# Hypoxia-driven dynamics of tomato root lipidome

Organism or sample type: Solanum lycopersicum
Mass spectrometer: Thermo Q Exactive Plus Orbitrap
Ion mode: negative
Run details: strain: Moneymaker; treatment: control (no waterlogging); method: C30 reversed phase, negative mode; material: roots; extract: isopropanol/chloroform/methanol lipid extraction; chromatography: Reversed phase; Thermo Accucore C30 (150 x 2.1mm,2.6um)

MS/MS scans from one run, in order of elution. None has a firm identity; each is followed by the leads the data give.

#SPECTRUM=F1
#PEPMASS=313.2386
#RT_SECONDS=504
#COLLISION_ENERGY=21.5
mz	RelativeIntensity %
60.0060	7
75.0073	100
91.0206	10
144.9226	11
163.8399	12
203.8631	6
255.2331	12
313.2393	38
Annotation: C18H33O4-; most likely C18H34O4 as [M-H]-. No structure assigned. Much of the strong signal is not assigned to this ion.

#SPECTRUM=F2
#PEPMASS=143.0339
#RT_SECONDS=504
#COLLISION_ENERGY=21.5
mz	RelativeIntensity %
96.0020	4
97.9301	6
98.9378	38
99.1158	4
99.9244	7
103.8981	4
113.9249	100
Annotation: Reads as inorganic or metal-containing ion. The spectrum may be mixed.

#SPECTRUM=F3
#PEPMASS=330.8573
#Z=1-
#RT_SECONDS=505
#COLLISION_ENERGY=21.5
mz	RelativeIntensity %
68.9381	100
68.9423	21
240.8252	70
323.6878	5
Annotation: Reads as inorganic or metal-containing ion.

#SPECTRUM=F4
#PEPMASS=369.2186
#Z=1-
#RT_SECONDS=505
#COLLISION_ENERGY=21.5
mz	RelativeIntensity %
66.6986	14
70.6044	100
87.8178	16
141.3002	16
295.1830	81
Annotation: Best ion formula, uncertain: C22H29N2O3-. This scan alone may not settle the call. Much of the strong signal is not assigned to this ion.

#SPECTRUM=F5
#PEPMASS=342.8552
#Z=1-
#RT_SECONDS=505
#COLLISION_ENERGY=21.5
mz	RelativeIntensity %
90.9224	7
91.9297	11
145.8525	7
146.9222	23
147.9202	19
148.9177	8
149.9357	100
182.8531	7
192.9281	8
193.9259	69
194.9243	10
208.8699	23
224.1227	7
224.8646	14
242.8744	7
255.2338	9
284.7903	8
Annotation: Reads as inorganic or metal-containing ion.

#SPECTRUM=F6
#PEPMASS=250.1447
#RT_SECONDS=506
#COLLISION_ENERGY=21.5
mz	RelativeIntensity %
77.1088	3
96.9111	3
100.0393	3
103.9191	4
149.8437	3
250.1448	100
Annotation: Reads as inorganic or metal-containing ion. This scan alone may not settle the call.

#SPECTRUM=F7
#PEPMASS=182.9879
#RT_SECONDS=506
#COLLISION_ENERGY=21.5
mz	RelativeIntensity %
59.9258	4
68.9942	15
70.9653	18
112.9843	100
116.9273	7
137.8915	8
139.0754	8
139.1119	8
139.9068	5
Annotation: Reads as inorganic or metal-containing ion.

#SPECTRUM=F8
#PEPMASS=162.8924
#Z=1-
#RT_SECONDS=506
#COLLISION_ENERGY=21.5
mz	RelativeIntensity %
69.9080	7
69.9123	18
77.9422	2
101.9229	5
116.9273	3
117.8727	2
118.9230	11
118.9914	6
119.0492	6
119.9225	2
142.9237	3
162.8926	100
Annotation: Reads as inorganic or metal-containing ion. This scan alone may not settle the call.

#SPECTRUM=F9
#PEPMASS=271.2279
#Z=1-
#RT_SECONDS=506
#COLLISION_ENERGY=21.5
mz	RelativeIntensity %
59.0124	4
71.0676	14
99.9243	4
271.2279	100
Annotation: Best ion formula, uncertain: C16H31O3-. This scan alone may not settle the call.

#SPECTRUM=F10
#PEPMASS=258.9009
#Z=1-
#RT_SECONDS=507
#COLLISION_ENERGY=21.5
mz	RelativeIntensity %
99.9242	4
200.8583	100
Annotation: Reads as inorganic or metal-containing ion. This scan alone may not settle the call.

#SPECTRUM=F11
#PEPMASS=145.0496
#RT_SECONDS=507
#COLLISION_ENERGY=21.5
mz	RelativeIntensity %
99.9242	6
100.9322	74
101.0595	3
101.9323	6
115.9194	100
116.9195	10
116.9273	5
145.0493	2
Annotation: Reads as inorganic or metal-containing ion. The spectrum may be mixed.

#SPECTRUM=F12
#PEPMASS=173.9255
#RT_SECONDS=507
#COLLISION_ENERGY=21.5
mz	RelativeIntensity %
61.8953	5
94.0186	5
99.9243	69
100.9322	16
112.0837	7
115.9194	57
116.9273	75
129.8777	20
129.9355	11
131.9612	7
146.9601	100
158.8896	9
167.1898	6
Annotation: Reads as inorganic or metal-containing ion.

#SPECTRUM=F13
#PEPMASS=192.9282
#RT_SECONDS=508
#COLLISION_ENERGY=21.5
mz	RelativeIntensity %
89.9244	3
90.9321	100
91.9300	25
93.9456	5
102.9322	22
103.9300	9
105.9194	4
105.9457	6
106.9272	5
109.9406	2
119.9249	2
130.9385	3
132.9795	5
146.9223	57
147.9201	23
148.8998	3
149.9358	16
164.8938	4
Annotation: Reads as inorganic or metal-containing ion.

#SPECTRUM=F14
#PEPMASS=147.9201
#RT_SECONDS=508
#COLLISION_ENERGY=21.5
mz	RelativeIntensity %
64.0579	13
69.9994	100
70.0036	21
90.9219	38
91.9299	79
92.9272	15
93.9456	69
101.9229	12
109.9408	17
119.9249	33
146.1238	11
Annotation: Reads as inorganic or metal-containing ion.

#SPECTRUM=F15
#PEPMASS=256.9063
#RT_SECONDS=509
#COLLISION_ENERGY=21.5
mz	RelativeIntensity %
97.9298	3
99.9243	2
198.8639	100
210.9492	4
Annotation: Reads as inorganic or metal-containing ion. This scan alone may not settle the call.

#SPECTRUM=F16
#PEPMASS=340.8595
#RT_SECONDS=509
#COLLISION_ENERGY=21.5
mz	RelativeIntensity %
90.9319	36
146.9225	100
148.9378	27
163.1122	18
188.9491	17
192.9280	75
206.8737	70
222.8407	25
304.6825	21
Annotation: Reads as inorganic or metal-containing ion.

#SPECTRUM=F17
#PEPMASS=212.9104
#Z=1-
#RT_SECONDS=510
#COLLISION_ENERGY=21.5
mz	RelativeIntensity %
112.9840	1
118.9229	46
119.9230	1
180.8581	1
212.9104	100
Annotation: Reads as inorganic or metal-containing ion.

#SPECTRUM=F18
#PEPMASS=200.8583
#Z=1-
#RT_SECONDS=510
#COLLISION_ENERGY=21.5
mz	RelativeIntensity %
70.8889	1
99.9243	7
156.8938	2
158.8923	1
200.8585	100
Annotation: Reads as inorganic or metal-containing ion.

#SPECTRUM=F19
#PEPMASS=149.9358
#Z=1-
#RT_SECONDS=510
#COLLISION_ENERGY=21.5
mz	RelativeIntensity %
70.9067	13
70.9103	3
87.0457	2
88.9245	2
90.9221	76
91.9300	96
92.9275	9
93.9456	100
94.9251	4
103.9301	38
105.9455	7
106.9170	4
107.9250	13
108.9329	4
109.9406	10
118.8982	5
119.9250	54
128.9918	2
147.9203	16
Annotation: Reads as inorganic or metal-containing ion.

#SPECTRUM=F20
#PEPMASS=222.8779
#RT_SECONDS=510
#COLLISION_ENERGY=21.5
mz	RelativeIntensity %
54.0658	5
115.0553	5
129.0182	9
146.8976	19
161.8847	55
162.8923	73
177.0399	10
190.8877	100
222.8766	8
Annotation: Reads as inorganic or metal-containing ion.

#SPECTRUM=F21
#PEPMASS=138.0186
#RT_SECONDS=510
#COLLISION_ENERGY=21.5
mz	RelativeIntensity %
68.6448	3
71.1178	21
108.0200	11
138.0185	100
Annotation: Reads as inorganic or metal-containing ion. This scan alone may not settle the call.

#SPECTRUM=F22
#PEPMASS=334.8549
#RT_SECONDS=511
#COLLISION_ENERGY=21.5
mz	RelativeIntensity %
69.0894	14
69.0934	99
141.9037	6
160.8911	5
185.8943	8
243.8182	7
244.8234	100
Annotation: Reads as inorganic or metal-containing ion. This scan alone may not settle the call.
